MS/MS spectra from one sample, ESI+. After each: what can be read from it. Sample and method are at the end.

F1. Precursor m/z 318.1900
113.0592 / 999 <C6H9O2+>
183.1737 / 49 <C12H23O+ loss of C3H5NO5>
Result: Ion formula probably C15H28NO6+. Confidence 0.75. Observed at 562 s.

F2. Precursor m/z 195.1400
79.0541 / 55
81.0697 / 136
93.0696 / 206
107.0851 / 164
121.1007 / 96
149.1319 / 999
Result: No formula scored well. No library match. Observed at 565 s.

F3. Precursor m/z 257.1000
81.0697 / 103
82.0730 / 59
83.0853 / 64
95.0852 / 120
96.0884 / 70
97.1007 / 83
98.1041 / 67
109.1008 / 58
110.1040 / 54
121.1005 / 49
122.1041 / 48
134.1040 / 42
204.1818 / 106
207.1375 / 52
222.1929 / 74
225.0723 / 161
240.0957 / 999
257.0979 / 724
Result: Losses from the precursor: C6H8O6 to 81.0697. Fragments with one fitting formula: 109.1008 C8H13+, 97.1007 C7H13+, 95.0852 C7H11+, 83.0853 C6H11+, 81.0697 C6H9+. No formula scored well. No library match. Observed at 577 s.

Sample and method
Source given for the study: environmental samples
Acquired on: Q Exactive
Study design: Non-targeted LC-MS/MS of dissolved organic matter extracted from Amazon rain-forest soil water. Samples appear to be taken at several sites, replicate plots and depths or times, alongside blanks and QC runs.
Sample: method: C18 reverse phase, positive mode, Q Exactive; extract: solid phase extraction (PPL), methanol; material: soil dissolved organic matter; setting: Amazon rain-forest soil
Project: Soil DOM
MassIVE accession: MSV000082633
